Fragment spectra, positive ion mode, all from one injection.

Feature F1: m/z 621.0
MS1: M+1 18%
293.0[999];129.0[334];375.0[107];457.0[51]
Reads as inorganic or metal-containing ion. (p = 0.80). tR 337 s.

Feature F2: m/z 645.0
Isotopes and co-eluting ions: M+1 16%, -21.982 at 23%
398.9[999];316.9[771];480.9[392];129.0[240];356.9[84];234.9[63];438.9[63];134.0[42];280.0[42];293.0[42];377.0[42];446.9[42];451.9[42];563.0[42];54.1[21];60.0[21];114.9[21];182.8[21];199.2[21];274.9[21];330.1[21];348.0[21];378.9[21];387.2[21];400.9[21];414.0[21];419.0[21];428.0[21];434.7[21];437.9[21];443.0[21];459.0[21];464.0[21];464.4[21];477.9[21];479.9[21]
Reads as inorganic or metal-containing ion. (p = 0.80). tR 338 s.

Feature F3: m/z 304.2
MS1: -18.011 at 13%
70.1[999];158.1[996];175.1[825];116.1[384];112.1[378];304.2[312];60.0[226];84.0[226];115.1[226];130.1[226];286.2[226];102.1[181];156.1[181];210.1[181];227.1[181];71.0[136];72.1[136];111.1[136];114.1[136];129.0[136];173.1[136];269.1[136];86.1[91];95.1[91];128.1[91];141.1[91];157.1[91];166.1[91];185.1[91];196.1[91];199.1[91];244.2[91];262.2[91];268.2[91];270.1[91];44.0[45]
Best ion formula, uncertain: C14H26NO6+. The call may need more than this one scan. (p = 0.79). tR 369 s.

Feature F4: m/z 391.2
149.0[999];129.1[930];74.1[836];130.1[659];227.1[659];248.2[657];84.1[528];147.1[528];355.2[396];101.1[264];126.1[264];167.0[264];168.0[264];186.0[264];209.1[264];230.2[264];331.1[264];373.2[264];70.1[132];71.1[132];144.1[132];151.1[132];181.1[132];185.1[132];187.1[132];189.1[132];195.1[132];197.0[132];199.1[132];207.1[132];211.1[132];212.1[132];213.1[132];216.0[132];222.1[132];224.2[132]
Best ion formula, uncertain: C17H35N4O4S+. The call may need more than this one scan. (p = 0.68). tR 379 s.

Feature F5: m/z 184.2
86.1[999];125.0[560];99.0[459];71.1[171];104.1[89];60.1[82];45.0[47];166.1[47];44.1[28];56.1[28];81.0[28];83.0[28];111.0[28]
Best ion formula, uncertain: C10H22N3+. This scan alone may not settle the call. tR 387 s.

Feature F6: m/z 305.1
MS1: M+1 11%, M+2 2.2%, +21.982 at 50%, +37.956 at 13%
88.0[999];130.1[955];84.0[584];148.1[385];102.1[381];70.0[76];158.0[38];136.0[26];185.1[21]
Likely formula C10H16N4O7 ([M+H]+, ion C10H17N4O7+). tR 418 s.

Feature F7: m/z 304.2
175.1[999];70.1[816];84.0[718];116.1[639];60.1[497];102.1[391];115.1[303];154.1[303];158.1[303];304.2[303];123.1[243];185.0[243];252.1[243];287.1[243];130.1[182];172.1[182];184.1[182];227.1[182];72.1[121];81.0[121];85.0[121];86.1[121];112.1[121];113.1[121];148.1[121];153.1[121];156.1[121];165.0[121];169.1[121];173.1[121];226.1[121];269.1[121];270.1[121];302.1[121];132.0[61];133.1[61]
Best ion formula, uncertain: C14H26NO6+. The call may need more than this one scan. tR 422 s.

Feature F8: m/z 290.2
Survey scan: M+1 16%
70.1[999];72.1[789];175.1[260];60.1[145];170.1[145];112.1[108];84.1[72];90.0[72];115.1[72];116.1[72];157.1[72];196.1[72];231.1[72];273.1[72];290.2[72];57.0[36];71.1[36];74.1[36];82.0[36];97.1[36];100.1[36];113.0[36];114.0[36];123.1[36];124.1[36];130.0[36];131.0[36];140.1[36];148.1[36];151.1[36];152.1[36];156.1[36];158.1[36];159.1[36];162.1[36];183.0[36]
Best ion formula, uncertain: C13H24NO6+. The call may need more than this one scan. (p = 0.65). tR 432 s.

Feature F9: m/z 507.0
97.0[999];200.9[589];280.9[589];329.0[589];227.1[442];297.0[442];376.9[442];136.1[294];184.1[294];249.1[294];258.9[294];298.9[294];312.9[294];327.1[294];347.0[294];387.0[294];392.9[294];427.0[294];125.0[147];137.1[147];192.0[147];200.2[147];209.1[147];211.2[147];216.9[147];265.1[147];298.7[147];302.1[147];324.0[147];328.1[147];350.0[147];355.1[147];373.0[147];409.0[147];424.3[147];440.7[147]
Fragments: 392.9 C5H8N4O11P3+, 209.1 C4H9N4O6+, 97.0 C5H5O2+. Best ion formula, uncertain: C10H14N4O14P3+. tR 479 s.

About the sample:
Sample origin: Homo sapiens
Acquired on: ABI Sciex 6600 TripleTOF
Study design: Untargeted metabolomics of MCF-7 breast cancer cells comparing control cells with YEATS4 knockdown cells. The study tests how this histone crotonylation reader affects fatty acid metabolism. Pooled QC samples were also run.
Sample metadata: material: breast cancer cells; strain: MCF-7; genotype: wild type; treatment: Wild-type; chromatography: Reversed phase; ACQUITY UPLC BEH Amide (100 x 2.1mm,1.7um)
Dataset: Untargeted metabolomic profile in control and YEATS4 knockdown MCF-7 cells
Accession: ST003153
